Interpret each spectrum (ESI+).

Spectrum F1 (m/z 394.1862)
81.0701(27%) [C6H9+] 111.0442(78%) [C6H7O2+] 137.0599(57%) [C8H9O2+] 143.0705(32%) [C7H11O3+] 217.1072(94%) [C10H17O5+] 331.1550(36%) [C19H23O5+] 333.1339(31%) [C18H21O6+] 347.1496(27%) [C19H23O6+] 359.1433(100%) 377.1595(68%) [C20H25O7+]
Ion C20H28NO7+, likely [M+NH4]+ of C20H24O7; structure open. Eluted at 431 s.

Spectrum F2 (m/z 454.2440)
119.0857(39%) [C9H11+] 341.1755(40%) [C21H25O4+] 359.1486(37%) [C20H23O6+] 359.1866(33%) [C21H27O5+] 387.1424(32%) 387.1812(45%) [C22H27O6+] 401.1986(39%) 405.1468(38%) 419.2138(57%) 422.1454(100%)
Ion formula probably C23H36NO8+. Eluted at 455 s.

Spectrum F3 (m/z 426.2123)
271.1330(32%) 285.1488(31%) [C18H21O3+] 313.1437(39%) [C19H21O4+] 331.1544(52%) [C19H23O5+] 341.2115(100%) 345.1703(35%) [C20H25O5+] 359.1490(53%) [C20H23O6+] 377.1599(63%) [C20H25O7+] 391.1750(65%) [C21H27O7+] 409.1876(41%)
The ion is C21H32NO8+. Eluted at 449 s.

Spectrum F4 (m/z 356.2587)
243.1382(16%) [C16H19O2+] 261.1496(16%) 289.1441(17%) 307.1546(21%) 321.1700(29%) 325.2166(100%) [C22H29O2+] 327.2322(22%) [C22H31O2+] 339.1806(15%) 339.2316(21%) [C23H31O2+] 356.2587(99%) [precursor]
Ion formula probably C23H34NO2+. Eluted at 466 s.

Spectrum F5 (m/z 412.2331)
317.1386(86%) [C18H21O5+] 331.1542(58%) [C19H23O5+] 345.1330(69%) 345.1706(74%) [C20H25O5+] 349.1646(62%) [C19H25O6+] 359.1858(60%) [C21H27O5+] 363.1441(94%) 377.1584(100%) 377.1971(97%) [C21H29O6+] 395.1699(87%)
Ion C21H34NO7+, likely [M+NH4]+ of C21H30O7; structure open. Eluted at 434 s.

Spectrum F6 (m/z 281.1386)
99.0442(69%) [C5H7O2+] 109.0649(37%) [C7H9O+] 137.0599(33%) [C8H9O2+] 151.0756(59%) [C9H11O2+] 153.0548(24%) [C8H9O3+] 189.0912(29%) [C12H13O2+] 203.1068(56%) [C13H15O2+] 231.1019(98%) [C14H15O3+] 249.1124(100%) [C14H17O4+] 267.1230(50%) [C14H19O5+]
Ion C15H21O5+, likely [M+H]+ of C15H20O5; structure open. Eluted at 472 s.

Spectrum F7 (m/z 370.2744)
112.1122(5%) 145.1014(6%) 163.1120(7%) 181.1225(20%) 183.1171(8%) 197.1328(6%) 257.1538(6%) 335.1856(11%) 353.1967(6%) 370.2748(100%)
Small ions: 163.1120 C11H15O+, 145.1014 C11H13+, 112.1122 C7H14N+. No formula scored well. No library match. Eluted at 478 s.

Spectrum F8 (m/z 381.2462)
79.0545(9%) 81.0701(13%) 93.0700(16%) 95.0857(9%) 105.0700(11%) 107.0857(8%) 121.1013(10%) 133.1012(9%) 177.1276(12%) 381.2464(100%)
Ranked ion formulas (unconfirmed): C22H37O3S+, score 0.54. If C22H37O3S+: main product ions: 177.1276 C12H17O+, 133.1012 C10H13+, 121.1013 C9H13+, 107.0857 C8H11+, 105.0700 C8H9+, 95.0857 C7H11+, 93.0700 C7H9+, 81.0701 C6H9+, 79.0545 C6H7+. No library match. Eluted at 460 s.

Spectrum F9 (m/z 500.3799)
95.0493(5%) [C6H7O+] 97.0650(5%) [C6H9O+] 99.0808(5%) [C6H11O+] 109.0651(5%) [C7H9O+] 115.0756(13%) [C6H11O2+] 117.0912(100%) [C6H13O2+] 175.1332(44%) [C9H19O3+] 233.1752(15%) [C12H25O4+] 433.1903(7%) 483.3534(7%) [C24H51O9+]
Likely PPG (8), CC(O)COC(C)COC(C)COC(C)COC(C)COC(C)COC(C)COC(C)CO (C24H50O9, [M+NH4]+). Likely class: Organooxygen compounds. Eluted at 456 s.
Candidates for C24H50O9 [M+NH4]+, with the chance of each: PPG (8), CC(O)COC(C)COC(C)COC(C)COC(C)COC(C)COC(C)COC(C)CO: 0.71; OCCCOCCCOCCCOCCCOCCCOCCCOCCCOCCCO: 0.05; CC(O)COC(C)COC(C)COC(C)COCC(C)OCC(C)OCC(C)OCC(C)O: 0.04; not listed: 0.20

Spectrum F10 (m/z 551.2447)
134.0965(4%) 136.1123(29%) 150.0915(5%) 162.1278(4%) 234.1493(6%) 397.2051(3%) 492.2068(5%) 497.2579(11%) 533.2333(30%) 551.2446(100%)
Neutral losses: H2O to 533.2333. Small ions: 162.1278 C11H16N+, 150.0915 C9H12NO+, 136.1123 C9H14N+, 134.0965 C9H12N+. No formula scored well. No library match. Eluted at 426 s.

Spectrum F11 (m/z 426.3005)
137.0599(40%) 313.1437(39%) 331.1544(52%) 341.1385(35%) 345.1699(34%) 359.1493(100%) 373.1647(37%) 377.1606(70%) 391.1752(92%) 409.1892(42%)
Small ions: 137.0599 C8H9O2+. No formula scored well. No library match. Eluted at 423 s.

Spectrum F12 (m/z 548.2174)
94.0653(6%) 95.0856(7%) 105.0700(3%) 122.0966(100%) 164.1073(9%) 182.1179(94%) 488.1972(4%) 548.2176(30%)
Small ions: 164.1073 C10H14NO+, 122.0966 C8H12N+, 95.0856 C7H11+, 94.0653 C6H8N+. Ranked ion formulas (unconfirmed): C24H40NO9P2+, score 0.45; C20H38NO16+, score 0.29. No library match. Eluted at 444 s.

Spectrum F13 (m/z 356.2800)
81.0702(11%) [C6H9+] 84.0810(6%) [C5H10N+] 123.1170(22%) [C9H15+] 140.1436(13%) [C9H18N+] 307.1184(3%) 321.1334(3%) 321.1703(6%) 339.1439(3%) 339.1811(3%) 356.2803(100%) [precursor]
Ion formula probably C20H38NO4+. Another ion of the same compound would help confirm this. Eluted at 429 s.

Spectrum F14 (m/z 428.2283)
283.1329(49%) [C18H19O3+] 301.1436(55%) [C18H21O4+] 315.1593(68%) [C19H23O4+] 333.1700(78%) [C19H25O5+] 343.1541(47%) [C20H23O5+] 361.1646(98%) [C20H25O6+] 375.1794(46%) 379.1758(81%) [C20H27O7+] 390.2011(100%) 393.1909(82%) [C21H29O7+]
Ion C21H34NO8+, likely [M+NH4]+ of C21H30O8; structure open. Eluted at 462 s.

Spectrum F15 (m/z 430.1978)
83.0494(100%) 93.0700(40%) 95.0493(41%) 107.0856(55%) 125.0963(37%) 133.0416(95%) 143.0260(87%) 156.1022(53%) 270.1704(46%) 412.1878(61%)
Neutral losses: H2O to 412.1878. Small ions: 156.1022 C8H14NO2+, 125.0963 C8H13O+, 107.0856 C8H11+, 95.0493 C6H7O+, 93.0700 C7H9+, 83.0494 C5H7O+. No formula scored well. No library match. Eluted at 471 s.

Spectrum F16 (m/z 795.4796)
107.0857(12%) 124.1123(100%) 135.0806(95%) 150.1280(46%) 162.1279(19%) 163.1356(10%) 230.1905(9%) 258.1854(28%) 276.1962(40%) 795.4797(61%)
Small ions: 162.1279 C11H16N+, 150.1280 C10H16N+, 135.0806 C9H11O+, 124.1123 C8H14N+, 107.0857 C8H11+. No formula scored well. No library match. Eluted at 446 s.

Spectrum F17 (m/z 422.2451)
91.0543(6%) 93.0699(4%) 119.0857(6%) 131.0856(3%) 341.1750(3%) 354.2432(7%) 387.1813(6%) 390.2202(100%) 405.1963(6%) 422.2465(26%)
Neutral losses: CH4O to 390.2202. Small ions: 119.0857 C9H11+, 91.0543 C7H7+. No formula scored well. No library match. Eluted at 422 s.

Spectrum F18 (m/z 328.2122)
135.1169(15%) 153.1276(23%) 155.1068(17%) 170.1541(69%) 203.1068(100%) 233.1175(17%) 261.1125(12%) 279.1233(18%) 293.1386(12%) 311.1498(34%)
The ion is C17H30NO5+. Some main peaks are unassigned, so the spectrum may be mixed. Eluted at 477 s.

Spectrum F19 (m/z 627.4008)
114.0915(6%) [C6H12NO+] 136.1123(22%) [C9H14N+] 162.1279(14%) [C11H16N+] 198.1492(7%) [C11H20NO2+] 256.1698(14%) [C17H22NO+] 274.1805(99%) [C17H24NO2+] 292.2274(13%) [C18H30NO2+] 310.2380(13%) [C18H32NO3+] 583.4113(26%) [C35H55N2O5+] 627.4012(100%) [precursor]
Ion C36H55N2O7+, likely [M+H]+ of C36H54N2O7; structure open. Eluted at 438 s.

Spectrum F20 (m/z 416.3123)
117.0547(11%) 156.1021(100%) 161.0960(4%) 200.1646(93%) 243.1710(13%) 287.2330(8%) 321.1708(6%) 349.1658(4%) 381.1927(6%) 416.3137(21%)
Ranked ion formulas (unconfirmed): C21H42N3O5+, score 0.66. The first would be C21H41N3O5 as [M+H]+. If C21H42N3O5+: fragments: 287.2330 C15H31N2O3+, 243.1710 C12H23N2O3+, 200.1646 C11H22NO2+, 161.0960 C11H13O+, 156.1021 C8H14NO2+, 117.0547 C5H9O3+. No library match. Eluted at 458 s.

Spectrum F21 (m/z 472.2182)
285.1126(58%) 299.1279(67%) 331.1545(58%) [C19H23O5+] 345.1342(74%) [C19H21O6+] 359.1489(79%) [C20H23O6+] 363.1445(60%) [C19H23O7+] 377.1588(82%) 405.1512(100%) 423.1635(86%) 437.1763(84%)
Ion C22H34NO10+, likely [M+NH4]+ of C22H30O10; structure open. Eluted at 421 s.

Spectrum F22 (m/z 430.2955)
93.0700(19%) [C7H9+] 95.0493(23%) [C6H7O+] 96.0809(97%) [C6H10N+] 107.0857(17%) [C8H11+] 109.0650(22%) [C7H9O+] 112.0758(83%) [C6H10NO+] 121.0649(16%) [C8H9O+] 349.2016(23%) 395.2127(17%) 430.2957(100%) [precursor]
The ion is C26H40NO4+. A better scan would help confirm this. Eluted at 459 s.

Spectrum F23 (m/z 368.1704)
230.0815(18%) 234.1126(17%) [C13H16NO3+] 262.1077(22%) [C14H16NO4+] 276.1234(24%) [C15H18NO4+] 294.1340(15%) [C15H20NO5+] 304.1190(34%) [C16H18NO5+] 308.1497(45%) [C16H22NO5+] 333.1702(24%) 336.1447(100%) [C17H22NO6+] 351.1810(18%)
Ion C18H26NO7+, likely [M+H]+ of C18H25NO7; structure open. Eluted at 445 s.

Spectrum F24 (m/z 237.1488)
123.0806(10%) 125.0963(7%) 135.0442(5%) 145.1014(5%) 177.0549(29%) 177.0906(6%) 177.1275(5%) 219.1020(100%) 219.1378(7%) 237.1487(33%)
Ion C14H21O3+, likely [M+H]+ of C14H20O3; structure open. Some main peaks are unassigned, so the spectrum may be mixed. Eluted at 452 s.

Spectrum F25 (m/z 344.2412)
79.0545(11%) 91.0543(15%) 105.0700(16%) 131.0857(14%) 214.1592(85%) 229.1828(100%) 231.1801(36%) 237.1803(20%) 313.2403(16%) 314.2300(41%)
Neutral losses: CH2O to 314.2300. Small ions: 131.0857 C10H11+, 105.0700 C8H9+, 91.0543 C7H7+, 79.0545 C6H7+. No formula scored well. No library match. Eluted at 426 s.

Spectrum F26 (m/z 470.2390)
169.0135(46%) [C7H5O5+] 170.0167(29%) 174.0679(57%) [C11H10O2+•] 175.0716(100%) 176.0793(22%) 343.1545(22%) [C20H23O5+] 357.1700(20%) [C21H25O5+] 403.1725(25%) 421.1911(30%) 435.2017(34%) [C23H31O8+]
Ion C23H36NO9+, likely [M+NH4]+ of C23H32O9; structure open. Eluted at 478 s.

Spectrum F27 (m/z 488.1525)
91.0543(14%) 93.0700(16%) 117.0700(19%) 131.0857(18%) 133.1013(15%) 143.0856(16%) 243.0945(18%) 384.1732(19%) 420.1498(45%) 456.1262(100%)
Neutral losses: CH4O to 456.1262. Small ions: 143.0856 C11H11+, 133.1013 C10H13+, 131.0857 C10H11+, 117.0700 C9H9+, 93.0700 C7H9+, 91.0543 C7H7+. No formula scored well. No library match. Eluted at 475 s.

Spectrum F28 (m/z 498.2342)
95.0493(49%) [C6H7O+] 107.0857(52%) [C8H11+] 109.0649(60%) [C7H9O+] 119.0858(53%) [C9H11+] 371.1468(49%) 385.1617(59%) 403.1762(74%) [C22H27O7+] 431.1686(81%) 449.1815(69%) [C23H29O9+] 463.1910(100%)
The ion is C24H36NO10+. Eluted at 432 s.

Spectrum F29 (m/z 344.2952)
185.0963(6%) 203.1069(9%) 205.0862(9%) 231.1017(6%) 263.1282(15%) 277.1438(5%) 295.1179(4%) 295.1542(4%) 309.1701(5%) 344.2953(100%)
No formula scored well. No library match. Eluted at 456 s.

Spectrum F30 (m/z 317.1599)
97.0649(41%) [C6H9O+] 141.0548(100%) [C7H9O3+] 155.1068(30%) [C9H15O2+] 156.1103(33%) 157.1224(22%) [C9H17O2+] 159.0654(30%) [C7H11O4+] 187.0603(68%) [C8H11O5+] 243.1220(92%) 257.1357(32%) 299.1649(24%)
Ion C15H25O7+, likely [M+H]+ of C15H24O7; structure open. A better scan would help confirm this. Eluted at 459 s.

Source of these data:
Source given for the study: Ocean Environmental Samples
Mass spectrometer: Q Exactive
Method: Q Exactive LC-MS
Project: 220420 PlumesBlooms EnvMetabOrbi
Tags: Ocean
Accession: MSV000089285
